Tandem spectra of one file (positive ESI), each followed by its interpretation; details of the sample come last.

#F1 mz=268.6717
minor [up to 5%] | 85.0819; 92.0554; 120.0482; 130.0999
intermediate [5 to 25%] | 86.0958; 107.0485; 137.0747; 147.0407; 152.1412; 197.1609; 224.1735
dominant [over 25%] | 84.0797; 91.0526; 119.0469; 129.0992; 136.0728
Unknown. tR 187 s.

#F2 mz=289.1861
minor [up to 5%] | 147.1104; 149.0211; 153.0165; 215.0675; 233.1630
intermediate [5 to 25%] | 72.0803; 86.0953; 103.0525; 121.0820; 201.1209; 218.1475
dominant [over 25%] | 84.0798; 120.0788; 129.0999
Small ions: 86.0953 C5H12N+, 84.0798 C5H10N+, 72.0803 C4H10N+. Commonly read as 84.0798 (lysine or pipecolate immonium), though other structures fit. Candidate ion formulas, none certain: C12H25N4O4+, score 0.18. tR 170 s.

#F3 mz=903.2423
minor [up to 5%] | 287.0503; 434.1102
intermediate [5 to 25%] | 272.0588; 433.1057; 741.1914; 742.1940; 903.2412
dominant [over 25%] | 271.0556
C42H47O22+; most likely C42H47O22 as [M]+. No structure assigned. Confidence 0.92. tR 188 s.
Ranked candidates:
- O=C(C=Cc1ccc(O)cc1)OCC1OC(Oc2cc3c(OC4OC(CO)C(O)C(O)C4O)cc(=O)cc-3oc2-c2ccc(O)cc2)C(OC2OC(CO)C(O)C(O)C2O)C(O)C1O as [M+H]+ 0.05
- O=C(C=Cc1ccc(O)cc1)OCC1OC(OC2C(Oc3cc4c(OC5OC(CO)C(O)C(O)C5O)cc(O)cc4[o+]c3-c3ccc(O)cc3)OC(CO)C(O)C2O)C(O)C(O)C1O as [M]+ 0.05
- not listed 0.90
Assigned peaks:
- 741.1914 C36H37O17+
- 903.2412 C42H47O22+ precursor

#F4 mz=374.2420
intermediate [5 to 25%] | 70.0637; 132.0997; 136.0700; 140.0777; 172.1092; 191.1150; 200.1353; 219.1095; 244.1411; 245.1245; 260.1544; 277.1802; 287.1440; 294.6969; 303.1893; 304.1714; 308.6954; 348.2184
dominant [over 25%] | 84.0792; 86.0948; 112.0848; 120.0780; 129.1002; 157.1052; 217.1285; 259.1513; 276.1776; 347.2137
Small ions: 86.0948 C5H12N+, 84.0792 C5H10N+, 70.0637 C4H8N+. Commonly read as 86.0948 (leucine or isoleucine immonium), 84.0792 (lysine or pipecolate immonium), though other structures fit. tR 185 s.

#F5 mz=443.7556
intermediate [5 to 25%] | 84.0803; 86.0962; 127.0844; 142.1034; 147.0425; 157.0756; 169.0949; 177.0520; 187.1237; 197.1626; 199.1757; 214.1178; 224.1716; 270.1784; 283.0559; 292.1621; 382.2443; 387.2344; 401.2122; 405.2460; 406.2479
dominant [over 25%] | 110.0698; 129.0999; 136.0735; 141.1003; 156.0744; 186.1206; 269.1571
Small ions: 86.0962 C5H12N+, 84.0803 C5H10N+. tR 176 s.

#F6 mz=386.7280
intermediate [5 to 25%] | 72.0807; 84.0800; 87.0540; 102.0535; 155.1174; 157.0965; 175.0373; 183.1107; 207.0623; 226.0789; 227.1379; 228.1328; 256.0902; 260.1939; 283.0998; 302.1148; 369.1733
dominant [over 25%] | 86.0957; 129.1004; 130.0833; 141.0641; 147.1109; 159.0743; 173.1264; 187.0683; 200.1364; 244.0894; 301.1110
Small ions: 102.0535 C4H8NO2+, 87.0540 C3H7N2O+, 86.0957 C5H12N+, 84.0800 C5H10N+, 72.0807 C4H10N+. Commonly read as 86.0957 (leucine or isoleucine immonium), 84.0800 (lysine or pipecolate immonium), though other structures fit. tR 172 s.

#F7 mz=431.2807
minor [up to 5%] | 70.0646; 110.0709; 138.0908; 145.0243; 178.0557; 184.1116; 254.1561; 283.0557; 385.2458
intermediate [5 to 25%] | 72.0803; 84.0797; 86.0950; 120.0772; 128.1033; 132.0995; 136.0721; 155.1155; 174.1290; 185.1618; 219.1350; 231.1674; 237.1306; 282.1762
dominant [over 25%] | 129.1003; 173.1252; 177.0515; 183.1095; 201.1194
C20H39N4O6+; most likely C20H38N4O6 as [M+H]+. No structure assigned. A better scan would help confirm this. Confidence 0.83. tR 186 s.
Assigned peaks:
- 72.0803 C4H10N+
- 84.0797 C5H10N+
- 86.0950 C5H12N+
- 110.0709 C5H8N3+
- 136.0721 C3H10N3O3+
- 145.0243 C4H5N2O4+
- 155.1155 C8H15N2O+
- 183.1095 C4H15N4O4+
- 185.1618 C10H21N2O+
- 231.1674 C11H23N2O3+
- 385.2458 C18H33N4O5+ (loss of C2H6O)

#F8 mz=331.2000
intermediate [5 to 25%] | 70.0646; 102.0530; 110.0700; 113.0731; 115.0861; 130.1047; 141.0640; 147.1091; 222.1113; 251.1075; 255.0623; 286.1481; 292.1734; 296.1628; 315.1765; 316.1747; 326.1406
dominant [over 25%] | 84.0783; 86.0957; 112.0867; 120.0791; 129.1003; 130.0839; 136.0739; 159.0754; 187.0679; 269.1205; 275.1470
Tentative composition C14H27N4O5+. The call may need more than this one scan. Confidence 0.62. tR 171 s.
Assigned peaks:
- 70.0646 C4H8N+
- 86.0957 C5H12N+
- 110.0700 C5H8N3+
- 112.0867 C5H10N3+
- 115.0861 C5H11N2O+
- 136.0739 C8H10NO+
- 141.0640 C6H9N2O2+
- 159.0754 C6H11N2O3+
- 222.1113 C12H16NO3+
- 269.1205 C11H17N4O4+ (loss of C3H10O)

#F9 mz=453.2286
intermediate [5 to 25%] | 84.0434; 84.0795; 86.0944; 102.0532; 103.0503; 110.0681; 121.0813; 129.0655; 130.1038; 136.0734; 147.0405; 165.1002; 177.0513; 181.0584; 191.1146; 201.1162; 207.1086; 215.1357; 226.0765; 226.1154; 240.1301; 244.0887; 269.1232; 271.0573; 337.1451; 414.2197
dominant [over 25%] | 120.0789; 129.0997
Small ions: 102.0532 C4H8NO2+, 86.0944 C5H12N+, 84.0795 C5H10N+. Commonly read as 86.0944 (leucine or isoleucine immonium), 84.0795 (lysine or pipecolate immonium), though other structures fit. tR 182 s.

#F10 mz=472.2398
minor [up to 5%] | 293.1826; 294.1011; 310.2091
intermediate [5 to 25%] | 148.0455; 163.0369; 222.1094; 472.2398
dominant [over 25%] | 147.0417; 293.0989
Tentatively O=C(C=Cc1ccc(O)c(O)c1)NCCCCNCCCNC(=O)CCc1ccc(O)c(O)c1 (C25H33N3O6, [M+H]+). Confidence 0.58. tR 173 s.
Ranked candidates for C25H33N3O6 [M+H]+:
- O=C(C=Cc1ccc(O)c(O)c1)NCCCCNCCCNC(=O)CCc1ccc(O)c(O)c1 0.58
- not listed 0.42
Assigned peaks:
- 293.0989 C15H17O6+
- 472.2398 C25H34N3O6+ precursor

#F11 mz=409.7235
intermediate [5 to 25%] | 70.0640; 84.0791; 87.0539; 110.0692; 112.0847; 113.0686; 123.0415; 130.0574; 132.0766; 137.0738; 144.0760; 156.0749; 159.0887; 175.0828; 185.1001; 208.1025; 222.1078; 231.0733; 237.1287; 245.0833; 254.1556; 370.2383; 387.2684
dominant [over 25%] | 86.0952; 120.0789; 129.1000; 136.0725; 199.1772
Small ions: 87.0539 C3H7N2O+, 86.0952 C5H12N+, 84.0791 C5H10N+, 70.0640 C4H8N+. Commonly read as 86.0952 (leucine or isoleucine immonium), though other structures fit. tR 187 s.

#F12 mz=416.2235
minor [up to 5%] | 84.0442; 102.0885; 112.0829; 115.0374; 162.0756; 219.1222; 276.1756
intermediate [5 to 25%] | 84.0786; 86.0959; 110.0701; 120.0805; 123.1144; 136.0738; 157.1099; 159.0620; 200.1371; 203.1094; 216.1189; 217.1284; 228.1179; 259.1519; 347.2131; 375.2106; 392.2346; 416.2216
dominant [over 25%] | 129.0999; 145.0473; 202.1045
C20H34NO8+; most likely C20H33NO8 as [M+H]+. No structure assigned. A better scan would help confirm this. Confidence 0.84. tR 178 s.
Assigned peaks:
- 84.0442 C4H6NO+
- 84.0786 C5H10N+
- 86.0959 C5H12N+
- 115.0374 C5H7O3+
- 123.1144 C9H15+
- 136.0738 C8H10NO+
- 145.0473 C6H9O4+
- 162.0756 C6H12NO4+
- 202.1045 C9H16NO4+
- 259.1519 C13H23O5+
- 416.2216 C20H34NO8+ precursor

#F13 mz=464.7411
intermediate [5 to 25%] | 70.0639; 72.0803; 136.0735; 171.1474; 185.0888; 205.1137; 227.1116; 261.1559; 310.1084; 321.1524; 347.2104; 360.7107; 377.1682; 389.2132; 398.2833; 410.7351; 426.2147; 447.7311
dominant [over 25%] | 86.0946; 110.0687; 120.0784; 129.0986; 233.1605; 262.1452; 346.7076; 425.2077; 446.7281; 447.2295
Neutral losses: H2O to 446.7281. Small ions: 86.0946 C5H12N+, 72.0803 C4H10N+, 70.0639 C4H8N+. Commonly read as 86.0946 (leucine or isoleucine immonium), though other structures fit. tR 186 s.

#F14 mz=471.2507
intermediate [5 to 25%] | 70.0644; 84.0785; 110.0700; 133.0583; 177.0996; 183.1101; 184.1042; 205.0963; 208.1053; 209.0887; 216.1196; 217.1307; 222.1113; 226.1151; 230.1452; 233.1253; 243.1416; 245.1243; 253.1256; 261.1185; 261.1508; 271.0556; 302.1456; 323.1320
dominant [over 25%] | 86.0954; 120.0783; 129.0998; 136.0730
Small ions: 86.0954 C5H12N+, 84.0785 C5H10N+, 70.0644 C4H8N+. Commonly read as 86.0954 (leucine or isoleucine immonium), 84.0785 (lysine or pipecolate immonium), though other structures fit. tR 185 s.

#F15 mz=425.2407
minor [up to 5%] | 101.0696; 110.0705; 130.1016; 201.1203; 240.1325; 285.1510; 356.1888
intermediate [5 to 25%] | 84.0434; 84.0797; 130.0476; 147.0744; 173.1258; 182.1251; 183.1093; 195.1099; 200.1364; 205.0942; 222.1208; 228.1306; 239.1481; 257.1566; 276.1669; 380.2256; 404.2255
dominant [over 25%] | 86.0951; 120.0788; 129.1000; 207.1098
Small ions: 86.0951 C5H12N+, 84.0797 C5H10N+. Commonly read as 86.0951 (leucine or isoleucine immonium), 84.0797 (lysine or pipecolate immonium), though other structures fit. tR 172 s.

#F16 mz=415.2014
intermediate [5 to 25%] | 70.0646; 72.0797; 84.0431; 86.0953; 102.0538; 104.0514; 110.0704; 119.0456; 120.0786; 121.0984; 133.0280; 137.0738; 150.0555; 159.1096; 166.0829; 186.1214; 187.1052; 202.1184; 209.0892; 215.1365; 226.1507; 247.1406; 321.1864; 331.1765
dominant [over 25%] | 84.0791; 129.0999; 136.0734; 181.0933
Small ions: 102.0538 C4H8NO2+, 86.0953 C5H12N+, 84.0791 C5H10N+, 72.0797 C4H10N+, 70.0646 C4H8N+. Commonly read as 86.0953 (leucine or isoleucine immonium), 84.0791 (lysine or pipecolate immonium), though other structures fit. tR 181 s.

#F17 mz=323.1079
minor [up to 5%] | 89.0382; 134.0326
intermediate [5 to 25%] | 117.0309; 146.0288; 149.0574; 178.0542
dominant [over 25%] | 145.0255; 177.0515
Tentative composition C16H19O7+. A better scan would help confirm this. Some main peaks are unassigned, so the spectrum may be mixed. tR 184 s.

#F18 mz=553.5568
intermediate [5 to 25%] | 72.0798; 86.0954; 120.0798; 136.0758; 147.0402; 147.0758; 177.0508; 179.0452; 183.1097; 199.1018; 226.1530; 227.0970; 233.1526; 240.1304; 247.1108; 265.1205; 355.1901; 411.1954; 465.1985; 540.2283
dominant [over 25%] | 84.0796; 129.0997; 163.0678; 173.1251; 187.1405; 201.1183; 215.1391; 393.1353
Small ions: 86.0954 C5H12N+, 84.0796 C5H10N+, 72.0798 C4H10N+. Commonly read as 86.0954 (leucine or isoleucine immonium), 84.0796 (lysine or pipecolate immonium), though other structures fit. tR 181 s.

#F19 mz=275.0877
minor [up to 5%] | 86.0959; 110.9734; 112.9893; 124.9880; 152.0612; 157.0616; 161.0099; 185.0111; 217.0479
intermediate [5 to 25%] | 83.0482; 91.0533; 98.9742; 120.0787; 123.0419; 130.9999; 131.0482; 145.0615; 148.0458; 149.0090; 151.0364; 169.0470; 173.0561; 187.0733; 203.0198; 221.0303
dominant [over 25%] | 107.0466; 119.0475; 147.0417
Unassigned. tR 176 s.

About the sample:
Species: Solanum tuberosum
Mass spectrometer: maXis
Preparation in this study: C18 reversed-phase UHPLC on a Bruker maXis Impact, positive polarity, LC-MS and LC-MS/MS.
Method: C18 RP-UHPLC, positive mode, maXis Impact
Dataset: Food potato 2018
